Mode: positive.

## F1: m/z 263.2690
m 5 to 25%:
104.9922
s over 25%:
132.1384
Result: Best ion formula, uncertain: C14H35N2O2+. Confidence 0.74. RT = 30.8 min.
Assigned peaks: 132.1384: C7H18NO+

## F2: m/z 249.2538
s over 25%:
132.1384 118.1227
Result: Low-mass fragments fit 132.1384 C7H18NO+, 118.1227 C6H16NO+. No confident formula. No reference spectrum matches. RT = 32.8 min

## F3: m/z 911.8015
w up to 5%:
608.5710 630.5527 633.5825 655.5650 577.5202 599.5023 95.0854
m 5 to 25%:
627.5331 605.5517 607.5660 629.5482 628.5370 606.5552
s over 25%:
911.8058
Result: Ion C57H108NaO6+, likely [M+Na]+ of C57H108O6; structure open. Class: Glycerolipids. Confidence 0.87. RT = 29.4 min.
Assigned peaks: 95.0854: C7H11+; 577.5202: C37H69O4+; 599.5023: C37H68NaO4+; 605.5517: C39H73O4+; 627.5331: C39H72NaO4+; 633.5825: C41H77O4+; 655.5650: C41H76NaO4+; 911.8058: C57H108NaO6+ (precursor)

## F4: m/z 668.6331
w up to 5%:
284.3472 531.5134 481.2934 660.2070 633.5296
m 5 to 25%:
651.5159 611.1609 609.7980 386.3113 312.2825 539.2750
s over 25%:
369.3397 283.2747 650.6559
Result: Best ion formula, uncertain: C45H82NO2+. RT = 29.4 min

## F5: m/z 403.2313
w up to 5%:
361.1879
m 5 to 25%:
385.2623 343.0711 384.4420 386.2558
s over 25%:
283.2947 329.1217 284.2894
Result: Best ion formula, uncertain: C20H35O8+. This scan alone may not settle the call. Some main peaks are unassigned, so the spectrum may be mixed. RT = 31.1 min

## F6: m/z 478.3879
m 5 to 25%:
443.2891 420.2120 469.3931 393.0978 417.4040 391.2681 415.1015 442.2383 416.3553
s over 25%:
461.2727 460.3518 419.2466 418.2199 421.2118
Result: Best ion formula, uncertain: C29H52NO4+. This scan alone may not settle the call. RT = 31.0 min

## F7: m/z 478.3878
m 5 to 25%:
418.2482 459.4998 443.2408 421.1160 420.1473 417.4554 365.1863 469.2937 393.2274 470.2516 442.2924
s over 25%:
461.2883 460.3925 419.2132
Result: Best ion formula, uncertain: C29H52NO4+. This scan alone may not settle the call. RT = 30.4 min

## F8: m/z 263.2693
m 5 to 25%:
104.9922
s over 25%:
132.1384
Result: Best ion formula, uncertain: C14H35N2O2+. Confidence 0.74. RT = 29.6 min.
Assigned peaks: 132.1384: C7H18NO+

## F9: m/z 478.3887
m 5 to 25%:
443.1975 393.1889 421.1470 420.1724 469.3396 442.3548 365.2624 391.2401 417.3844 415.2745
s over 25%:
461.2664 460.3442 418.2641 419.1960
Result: Best ion formula, uncertain: C29H52NO4+. RT = 32.2 min

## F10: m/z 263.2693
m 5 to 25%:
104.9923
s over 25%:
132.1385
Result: Best ion formula, uncertain: C14H35N2O2+. Confidence 0.74. RT = 33.3 min.
Assigned peaks: 132.1385: C7H18NO+

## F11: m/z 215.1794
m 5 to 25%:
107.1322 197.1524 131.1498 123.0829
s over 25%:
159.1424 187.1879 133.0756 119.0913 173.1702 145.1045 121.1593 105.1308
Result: Neutral losses: C2H2O to 173.1702. No confident formula. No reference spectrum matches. RT = 29.4 min

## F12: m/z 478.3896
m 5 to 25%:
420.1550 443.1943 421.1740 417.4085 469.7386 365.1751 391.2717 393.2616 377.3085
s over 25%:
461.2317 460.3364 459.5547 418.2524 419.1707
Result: Best ion formula, uncertain: C29H52NO4+. This scan alone may not settle the call. RT = 29.1 min

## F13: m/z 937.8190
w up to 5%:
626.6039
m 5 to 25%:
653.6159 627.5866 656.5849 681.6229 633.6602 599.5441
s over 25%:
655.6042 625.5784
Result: Ion C59H110NaO6+, likely [M+Na]+ of C59H110O6; structure open. Class: Glycerolipids. This scan alone may not settle the call. Confidence 0.87. RT = 29.5 min.
Assigned peaks: 625.5784: C39H77O5+; 655.6042: C44H79O3+

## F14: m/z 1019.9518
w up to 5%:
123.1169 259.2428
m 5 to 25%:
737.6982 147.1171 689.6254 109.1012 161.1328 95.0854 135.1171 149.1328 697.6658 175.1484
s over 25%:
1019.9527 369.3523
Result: Best ion formula, uncertain: C72H123O2+. Confidence 0.56. RT = 29.3 min.
Ranked candidates for C72H122O2 [M+H]+: CC(C)CCCC(C)C1CCC2C3CC=C4CC(CCCCCCCCC=CCCCCCCCC(=O)OC5CCC6(C)C(=CCC7C6CCC6(C)C(C(C)CCCC(C)C)CCC76)C5)CCC4(C)C3CCC12C 0.40; something else 0.60
Assigned peaks: 95.0854: C7H11+; 109.1012: C8H13+; 123.1169: C9H15+; 135.1171: C10H15+; 147.1171: C11H15+; 149.1328: C11H17+; 161.1328: C12H17+; 175.1484: C13H19+; 259.2428: C19H31+; 369.3523: C27H45+; 689.6254: C48H81O2+; 697.6658: C51H85+; 737.6982: C54H89+; 1019.9527: C72H123O2+ (precursor)

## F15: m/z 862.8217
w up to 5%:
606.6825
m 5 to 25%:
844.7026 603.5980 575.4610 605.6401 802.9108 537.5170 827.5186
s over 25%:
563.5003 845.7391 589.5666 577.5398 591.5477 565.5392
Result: Best ion formula, uncertain: C55H108NO5+. This scan alone may not settle the call. RT = 29.2 min

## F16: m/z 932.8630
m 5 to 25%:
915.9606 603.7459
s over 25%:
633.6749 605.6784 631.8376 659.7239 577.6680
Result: Best ion formula, uncertain: C59H114NO6+. RT = 29.4 min

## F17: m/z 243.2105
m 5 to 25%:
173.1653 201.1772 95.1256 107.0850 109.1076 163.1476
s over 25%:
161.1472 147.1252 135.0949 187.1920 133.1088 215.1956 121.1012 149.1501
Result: The ion is C18H27+. This scan alone may not settle the call. Some main peaks are unassigned, so the spectrum may be mixed. RT = 29.3 min

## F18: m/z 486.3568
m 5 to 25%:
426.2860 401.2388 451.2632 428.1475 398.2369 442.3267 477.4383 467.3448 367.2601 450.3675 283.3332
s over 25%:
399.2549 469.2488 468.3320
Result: Best ion formula, uncertain: C30H48NO4+. This scan alone may not settle the call. RT = 29.9 min

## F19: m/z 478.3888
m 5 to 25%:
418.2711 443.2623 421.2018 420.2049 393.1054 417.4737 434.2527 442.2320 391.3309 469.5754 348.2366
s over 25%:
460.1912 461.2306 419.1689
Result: Best ion formula, uncertain: C29H52NO4+. RT = 29.7 min

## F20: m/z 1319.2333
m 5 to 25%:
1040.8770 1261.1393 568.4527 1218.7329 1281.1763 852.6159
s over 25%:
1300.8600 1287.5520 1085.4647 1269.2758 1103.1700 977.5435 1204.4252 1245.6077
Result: Best ion formula, uncertain: C90H160NO4+. This ion alone may not settle the call. RT = 29.3 min

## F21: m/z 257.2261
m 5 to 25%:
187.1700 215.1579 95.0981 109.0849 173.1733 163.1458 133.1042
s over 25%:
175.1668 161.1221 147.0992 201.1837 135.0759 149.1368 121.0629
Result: The ion is C19H29+. This scan alone may not settle the call. Some main peaks are unassigned, so the spectrum may be mixed. RT = 29.3 min

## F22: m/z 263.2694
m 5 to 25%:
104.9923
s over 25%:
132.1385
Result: Best ion formula, uncertain: C14H35N2O2+. Confidence 0.74. RT = 31.8 min.
Assigned peaks: 132.1385: C7H18NO+

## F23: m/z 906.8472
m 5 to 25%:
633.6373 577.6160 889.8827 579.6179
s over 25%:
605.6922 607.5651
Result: Best ion formula, uncertain: C57H112NO6+. This scan alone may not settle the call. RT = 29.4 min

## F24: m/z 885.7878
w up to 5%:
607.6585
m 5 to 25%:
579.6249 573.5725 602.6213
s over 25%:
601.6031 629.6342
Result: The ion is C55H106NaO6+. This scan alone may not settle the call. RT = 29.5 min

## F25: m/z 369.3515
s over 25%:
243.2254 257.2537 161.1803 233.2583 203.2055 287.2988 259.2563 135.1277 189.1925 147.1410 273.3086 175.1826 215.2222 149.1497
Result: The ion is C27H45+. This scan alone may not settle the call. Some main peaks are unassigned, so the spectrum may be mixed. RT = 30.3 min

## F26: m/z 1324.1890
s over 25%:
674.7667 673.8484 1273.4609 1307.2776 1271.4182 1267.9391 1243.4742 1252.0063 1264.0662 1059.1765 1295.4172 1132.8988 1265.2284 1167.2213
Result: Best ion formula, uncertain: C90H156NaO4+. This ion alone may not settle the call. Some main peaks are unassigned, so the spectrum may be mixed. RT = 29.3 min

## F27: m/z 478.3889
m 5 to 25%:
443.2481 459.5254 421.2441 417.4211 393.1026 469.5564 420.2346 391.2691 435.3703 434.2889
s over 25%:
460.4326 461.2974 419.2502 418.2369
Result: Best ion formula, uncertain: C29H52NO4+. This scan alone may not settle the call. RT = 32.8 min

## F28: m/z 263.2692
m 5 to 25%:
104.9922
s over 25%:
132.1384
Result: Best ion formula, uncertain: C14H35N2O2+. Confidence 0.74. RT = 32.3 min.
Assigned peaks: 132.1384: C7H18NO+

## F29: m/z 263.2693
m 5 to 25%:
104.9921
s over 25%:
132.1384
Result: Best ion formula, uncertain: C14H35N2O2+. Confidence 0.74. RT = 31.2 min.
Assigned peaks: 132.1384: C7H18NO+

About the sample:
Organism or sample type: Homo sapiens
MS platform: LTQ Velos ETD
Clinical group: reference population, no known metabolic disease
Method: LC-MS/MS lipidomics positive mode
Material: blood plasma
Project: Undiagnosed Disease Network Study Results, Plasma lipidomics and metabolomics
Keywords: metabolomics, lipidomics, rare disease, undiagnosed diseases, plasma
